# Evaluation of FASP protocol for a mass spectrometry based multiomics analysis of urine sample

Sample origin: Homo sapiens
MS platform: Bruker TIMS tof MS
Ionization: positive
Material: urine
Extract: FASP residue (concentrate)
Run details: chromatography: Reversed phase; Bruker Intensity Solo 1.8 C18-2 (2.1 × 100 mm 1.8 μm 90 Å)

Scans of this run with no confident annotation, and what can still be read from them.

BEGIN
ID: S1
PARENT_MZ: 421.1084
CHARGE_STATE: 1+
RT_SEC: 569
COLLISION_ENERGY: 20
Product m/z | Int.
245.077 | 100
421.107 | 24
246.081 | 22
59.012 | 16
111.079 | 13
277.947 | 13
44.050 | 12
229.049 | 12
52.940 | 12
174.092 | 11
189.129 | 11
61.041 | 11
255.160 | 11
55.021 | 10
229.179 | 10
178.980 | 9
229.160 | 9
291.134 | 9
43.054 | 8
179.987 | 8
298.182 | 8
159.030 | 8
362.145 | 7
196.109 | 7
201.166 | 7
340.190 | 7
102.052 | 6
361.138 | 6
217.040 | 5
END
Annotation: Tentative composition C18H22NaO10+. Estimated probability 0.54.
Peak assignments: 43.054 C3H7+; 59.012 C2H3O2+; 178.980 C2H4NaO8+; 229.049 C13H9O4+; 245.077 C12H14NaO4+; 421.107 C18H22NaO10+ precursor

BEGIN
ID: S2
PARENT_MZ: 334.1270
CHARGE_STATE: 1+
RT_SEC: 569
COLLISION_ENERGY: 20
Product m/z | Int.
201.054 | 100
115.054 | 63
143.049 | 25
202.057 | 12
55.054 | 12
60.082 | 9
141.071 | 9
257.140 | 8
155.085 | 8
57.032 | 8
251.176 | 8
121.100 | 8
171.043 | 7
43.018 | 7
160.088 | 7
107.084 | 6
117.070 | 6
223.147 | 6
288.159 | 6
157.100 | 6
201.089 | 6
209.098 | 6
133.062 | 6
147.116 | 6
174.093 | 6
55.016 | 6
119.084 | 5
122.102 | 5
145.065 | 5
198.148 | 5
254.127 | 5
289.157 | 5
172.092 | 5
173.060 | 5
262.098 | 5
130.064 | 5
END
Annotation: Tentative composition C17H20NO6+. Estimated probability 0.86.
Peak assignments: 43.018 C2H3O+; 55.054 C4H7+; 57.032 C3H5O+; 107.084 C8H11+; 115.054 C9H7+; 117.070 C9H9+; 121.100 C9H13+; 130.064 C9H8N+; 143.049 C10H7O+; 145.065 C10H9O+; 147.116 C11H15+; 155.085 C12H11+; 157.100 C12H13+; 171.043 C11H7O2+; 201.054 C12H9O3+

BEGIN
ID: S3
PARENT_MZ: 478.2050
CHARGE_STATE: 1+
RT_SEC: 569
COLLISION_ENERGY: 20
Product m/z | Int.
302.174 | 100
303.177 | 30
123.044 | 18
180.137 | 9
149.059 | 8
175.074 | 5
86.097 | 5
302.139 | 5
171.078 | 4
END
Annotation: Likely formula C24H31NO9 ([M+H]+, ion C24H32NO9+). Class: Organooxygen compounds. Estimated probability 0.86.
Peak assignments: 86.097 C5H12N+; 123.044 C7H7O2+; 149.059 C9H9O2+; 175.074 C11H11O2+; 180.137 C11H18NO+; 302.139 C17H20NO4+; 302.174 C18H24NO3+

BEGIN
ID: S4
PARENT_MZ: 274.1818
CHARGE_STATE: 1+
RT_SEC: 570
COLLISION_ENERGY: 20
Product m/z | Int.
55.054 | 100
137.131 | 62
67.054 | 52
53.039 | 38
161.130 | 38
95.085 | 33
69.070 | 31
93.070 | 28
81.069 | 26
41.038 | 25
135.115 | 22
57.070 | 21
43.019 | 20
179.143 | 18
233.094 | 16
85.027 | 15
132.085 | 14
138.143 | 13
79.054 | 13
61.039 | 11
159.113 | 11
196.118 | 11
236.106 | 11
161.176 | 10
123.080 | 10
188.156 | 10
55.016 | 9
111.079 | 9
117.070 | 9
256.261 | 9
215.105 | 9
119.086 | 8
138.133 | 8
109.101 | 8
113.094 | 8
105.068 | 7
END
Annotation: The ion is C14H28NO2S+. This scan alone may not settle the call. Estimated probability 0.92.
Peak assignments: 41.038 C3H5+; 53.039 C4H5+; 55.054 C4H7+; 57.070 C4H9+; 67.054 C5H7+; 69.070 C5H9+; 79.054 C6H7+; 81.069 C6H9+; 93.070 C7H9+; 95.085 C7H11+; 109.101 C8H13+; 111.079 C7H11O+; 117.070 C9H9+; 119.086 C9H11+; 123.080 C8H11O+; 179.143 C12H19O+

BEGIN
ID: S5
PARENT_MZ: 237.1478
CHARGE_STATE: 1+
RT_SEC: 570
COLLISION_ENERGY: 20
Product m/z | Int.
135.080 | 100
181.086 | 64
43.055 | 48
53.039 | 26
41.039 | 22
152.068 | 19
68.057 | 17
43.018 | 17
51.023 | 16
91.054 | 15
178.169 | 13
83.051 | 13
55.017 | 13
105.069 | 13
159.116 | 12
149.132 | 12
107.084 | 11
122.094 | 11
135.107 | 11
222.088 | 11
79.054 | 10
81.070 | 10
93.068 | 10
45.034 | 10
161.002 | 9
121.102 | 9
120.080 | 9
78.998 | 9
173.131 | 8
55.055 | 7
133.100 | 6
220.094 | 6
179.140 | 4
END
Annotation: Tentative composition C14H21O3+. Estimated probability 0.81.
Peak assignments: 41.039 C3H5+; 43.018 C2H3O+; 43.055 C3H7+; 45.034 C2H5O+; 51.023 C4H3+; 53.039 C4H5+; 55.017 C3H3O+; 79.054 C6H7+; 81.070 C6H9+; 91.054 C7H7+; 105.069 C8H9+; 133.100 C10H13+; 135.080 C9H11O+; 149.132 C11H17+; 159.116 C12H15+; 173.131 C13H17+

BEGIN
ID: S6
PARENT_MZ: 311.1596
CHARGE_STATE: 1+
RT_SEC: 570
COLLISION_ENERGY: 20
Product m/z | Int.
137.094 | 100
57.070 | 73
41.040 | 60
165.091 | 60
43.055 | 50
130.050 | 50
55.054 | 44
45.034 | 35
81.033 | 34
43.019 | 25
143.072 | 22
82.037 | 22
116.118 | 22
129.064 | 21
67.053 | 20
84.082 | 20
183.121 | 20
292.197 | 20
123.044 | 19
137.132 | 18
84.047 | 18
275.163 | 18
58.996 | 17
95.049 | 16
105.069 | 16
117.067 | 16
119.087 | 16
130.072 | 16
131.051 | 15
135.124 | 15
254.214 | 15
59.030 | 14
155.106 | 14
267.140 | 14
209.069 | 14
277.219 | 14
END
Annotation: Small ions: 155.106 C9H15O2+, 137.132 C10H17+, 130.050 C5H8NO3+, 116.118 C5H14N3+, 95.049 C6H7O+, 81.033 C5H5O+, 57.070 C4H9+, 55.054 C4H7+, 45.034 C2H5O+, 43.055 C3H7+.

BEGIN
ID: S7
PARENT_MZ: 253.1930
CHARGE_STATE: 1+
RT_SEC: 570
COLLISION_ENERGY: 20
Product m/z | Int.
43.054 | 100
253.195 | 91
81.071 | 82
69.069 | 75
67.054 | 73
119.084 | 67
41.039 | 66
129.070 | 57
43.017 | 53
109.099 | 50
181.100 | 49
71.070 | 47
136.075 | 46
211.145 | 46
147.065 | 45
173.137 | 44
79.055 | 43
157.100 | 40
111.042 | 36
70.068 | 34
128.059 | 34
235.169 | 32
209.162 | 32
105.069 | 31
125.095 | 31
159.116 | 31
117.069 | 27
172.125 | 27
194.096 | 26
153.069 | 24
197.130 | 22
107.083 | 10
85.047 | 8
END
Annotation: Tentative composition C19H25+. May be an in-source fragment.

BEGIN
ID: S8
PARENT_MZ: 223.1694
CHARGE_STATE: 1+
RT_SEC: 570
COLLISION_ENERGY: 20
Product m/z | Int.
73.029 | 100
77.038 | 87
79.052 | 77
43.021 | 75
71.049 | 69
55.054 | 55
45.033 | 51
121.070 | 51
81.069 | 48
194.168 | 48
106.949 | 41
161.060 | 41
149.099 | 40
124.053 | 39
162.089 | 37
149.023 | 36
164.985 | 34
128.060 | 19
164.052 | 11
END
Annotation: Small ions: 81.069 C6H9+, 77.038 C6H5+, 73.029 C3H5O2+, 71.049 C4H7O+, 55.054 C4H7+, 45.033 C2H5O+. The spectrum may be mixed.

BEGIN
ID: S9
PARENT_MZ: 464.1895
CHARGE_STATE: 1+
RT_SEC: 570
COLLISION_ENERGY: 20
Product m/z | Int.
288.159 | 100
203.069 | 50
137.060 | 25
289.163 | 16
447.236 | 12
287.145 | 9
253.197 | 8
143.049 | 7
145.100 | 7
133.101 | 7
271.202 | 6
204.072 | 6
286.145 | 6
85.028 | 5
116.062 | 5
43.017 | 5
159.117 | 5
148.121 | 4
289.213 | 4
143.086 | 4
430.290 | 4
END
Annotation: Likely formula C23H29NO9 ([M+H]+, ion C23H30NO9+). Class: Organooxygen compounds. Estimated probability 0.87.
Candidates for C23H29NO9 [M+H]+, with the chance of each: COc1cc(C=CC=CC(=O)N2CCCCC2)ccc1OC1OC(C(=O)O)C(O)C(O)C1O (in silico) (0.20); other (0.80)
Peak assignments: 43.017 C2H3O+; 85.028 C4H5O2+; 133.101 C10H13+; 137.060 C8H9O2+; 143.049 C10H7O+; 143.086 C11H11+; 145.100 C11H13+; 159.117 C12H15+; 203.069 C12H11O3+; 288.159 C17H22NO3+

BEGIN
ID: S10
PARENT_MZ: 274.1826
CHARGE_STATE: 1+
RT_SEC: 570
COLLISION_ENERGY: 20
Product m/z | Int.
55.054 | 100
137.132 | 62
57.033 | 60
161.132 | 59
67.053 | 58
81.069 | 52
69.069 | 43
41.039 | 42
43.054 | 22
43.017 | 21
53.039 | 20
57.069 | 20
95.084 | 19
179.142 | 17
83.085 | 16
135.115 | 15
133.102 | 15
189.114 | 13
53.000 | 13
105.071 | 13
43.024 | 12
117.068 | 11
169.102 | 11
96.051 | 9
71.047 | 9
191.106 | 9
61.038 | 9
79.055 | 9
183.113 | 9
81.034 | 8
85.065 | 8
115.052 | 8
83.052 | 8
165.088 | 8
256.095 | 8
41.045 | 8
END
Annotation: The ion is C14H28NO2S+. This scan alone may not settle the call. Estimated probability 0.91.
Peak assignments: 41.039 C3H5+; 43.017 C2H3O+; 43.054 C3H7+; 53.039 C4H5+; 55.054 C4H7+; 57.033 C3H5O+; 57.069 C4H9+; 67.053 C5H7+; 69.069 C5H9+; 81.034 C5H5O+; 81.069 C6H9+; 83.085 C6H11+; 85.065 C5H9O+; 95.084 C7H11+; 135.115 C10H15+; 137.132 C10H17+; 161.132 C12H17+; 179.142 C12H19O+

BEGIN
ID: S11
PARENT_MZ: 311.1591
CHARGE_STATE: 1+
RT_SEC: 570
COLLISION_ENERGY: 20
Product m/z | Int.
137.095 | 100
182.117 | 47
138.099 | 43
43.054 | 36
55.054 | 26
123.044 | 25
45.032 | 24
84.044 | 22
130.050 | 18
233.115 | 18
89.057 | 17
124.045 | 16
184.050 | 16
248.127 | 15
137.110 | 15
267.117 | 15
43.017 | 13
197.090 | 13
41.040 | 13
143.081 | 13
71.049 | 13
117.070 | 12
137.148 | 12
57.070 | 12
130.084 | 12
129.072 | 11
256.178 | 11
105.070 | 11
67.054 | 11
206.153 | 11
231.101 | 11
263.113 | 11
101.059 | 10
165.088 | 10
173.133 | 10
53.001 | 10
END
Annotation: Tentative composition C15H23N2O5+. The call may need more than this one scan. Estimated probability 0.73.
Peak assignments: 43.054 C3H7+; 45.032 C2H5O+; 53.001 C3HO+; 55.054 C4H7+; 57.070 C4H9+; 67.054 C5H7+; 71.049 C4H7O+; 84.044 C4H6NO+; 101.059 C5H9O2+; 105.070 C8H9+; 117.070 C9H9+; 123.044 C7H7O2+; 130.050 C5H8NO3+; 137.095 C9H13O+; 143.081 C6H11N2O2+; 182.117 C10H16NO2+; 206.153 C13H20NO+; 231.101 C14H15O3+; 248.127 C14H18NO3+

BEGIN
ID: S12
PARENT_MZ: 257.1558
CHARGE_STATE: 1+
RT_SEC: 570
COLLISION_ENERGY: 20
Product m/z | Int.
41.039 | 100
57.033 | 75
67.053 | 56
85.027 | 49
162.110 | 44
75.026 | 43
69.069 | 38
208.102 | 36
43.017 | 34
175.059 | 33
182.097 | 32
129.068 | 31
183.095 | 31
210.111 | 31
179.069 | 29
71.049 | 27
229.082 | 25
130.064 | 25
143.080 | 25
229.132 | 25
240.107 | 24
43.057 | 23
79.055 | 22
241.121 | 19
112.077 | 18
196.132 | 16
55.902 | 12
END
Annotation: Tentative composition C14H25O2S+. Another ion of the same compound would help confirm this. Much of the strong signal is not assigned to this ion.

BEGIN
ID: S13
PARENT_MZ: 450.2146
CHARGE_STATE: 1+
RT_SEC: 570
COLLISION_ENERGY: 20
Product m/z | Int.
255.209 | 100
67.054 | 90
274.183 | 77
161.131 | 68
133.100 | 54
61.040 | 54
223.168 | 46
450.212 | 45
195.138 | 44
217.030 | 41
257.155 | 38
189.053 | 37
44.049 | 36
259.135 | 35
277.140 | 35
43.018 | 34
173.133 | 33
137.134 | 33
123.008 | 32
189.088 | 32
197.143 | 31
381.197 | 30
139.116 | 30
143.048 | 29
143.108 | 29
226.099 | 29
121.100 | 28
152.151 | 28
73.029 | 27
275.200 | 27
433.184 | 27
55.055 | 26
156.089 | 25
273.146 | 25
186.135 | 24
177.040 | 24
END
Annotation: Neutral losses: C6H8O6 to 274.183. Small ions: 133.100 C10H13+, 73.029 C3H5O2+, 67.054 C5H7+, 44.049 C2H6N+, 43.018 C2H3O+.

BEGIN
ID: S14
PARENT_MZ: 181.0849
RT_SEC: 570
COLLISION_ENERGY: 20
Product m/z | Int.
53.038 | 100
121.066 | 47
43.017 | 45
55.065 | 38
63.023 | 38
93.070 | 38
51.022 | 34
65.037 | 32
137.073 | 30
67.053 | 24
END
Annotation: Likely formula C10H12O3 ([M+H]+, ion C10H13O3+). Estimated probability 0.78.
Candidates for C10H12O3 [M+H]+, with the chance of each: Anisyl acetate, COc1ccc(COC(C)=O)cc1 (0.28); other (0.72)
Peak assignments: 43.017 C2H3O+; 51.022 C4H3+; 53.038 C4H5+; 63.023 C5H3+; 65.037 C5H5+; 67.053 C5H7+; 93.070 C7H9+

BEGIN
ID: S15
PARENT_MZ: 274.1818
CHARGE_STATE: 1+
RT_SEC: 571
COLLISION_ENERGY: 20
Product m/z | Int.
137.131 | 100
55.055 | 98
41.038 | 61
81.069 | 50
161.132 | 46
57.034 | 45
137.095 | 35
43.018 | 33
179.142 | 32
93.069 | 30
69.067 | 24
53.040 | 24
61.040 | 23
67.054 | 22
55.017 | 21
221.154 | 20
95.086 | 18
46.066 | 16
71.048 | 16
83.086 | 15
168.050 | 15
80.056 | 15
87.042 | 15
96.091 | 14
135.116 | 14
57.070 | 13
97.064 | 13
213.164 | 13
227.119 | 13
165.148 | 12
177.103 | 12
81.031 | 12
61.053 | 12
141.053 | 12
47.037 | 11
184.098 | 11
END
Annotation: Likely formula C14H27NO2S ([M+H]+, ion C14H28NO2S+). This scan alone may not settle the call. Estimated probability 0.75.
Peak assignments: 41.038 C3H5+; 43.018 C2H3O+; 46.066 C2H8N+; 55.017 C3H3O+; 55.055 C4H7+; 57.034 C3H5O+; 57.070 C4H9+; 67.054 C5H7+; 81.069 C6H9+; 83.086 C6H11+; 93.069 C7H9+; 95.086 C7H11+; 97.064 C6H9O+; 135.116 C10H15+; 137.095 C9H13O+; 137.131 C10H17+; 161.132 C12H17+; 179.142 C12H19O+

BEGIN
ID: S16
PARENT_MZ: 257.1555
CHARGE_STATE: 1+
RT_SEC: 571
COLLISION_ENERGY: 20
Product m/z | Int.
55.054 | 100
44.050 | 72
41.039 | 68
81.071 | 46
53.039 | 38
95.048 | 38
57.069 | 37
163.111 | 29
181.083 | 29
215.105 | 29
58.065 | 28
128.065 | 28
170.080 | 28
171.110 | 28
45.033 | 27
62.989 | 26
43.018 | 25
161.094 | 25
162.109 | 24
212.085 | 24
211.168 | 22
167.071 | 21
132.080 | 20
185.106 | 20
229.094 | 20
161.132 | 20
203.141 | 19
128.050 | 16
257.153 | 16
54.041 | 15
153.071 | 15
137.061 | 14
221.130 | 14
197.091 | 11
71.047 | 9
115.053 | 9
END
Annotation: Tentative composition C14H25O2S+. Another ion of the same compound would help confirm this.
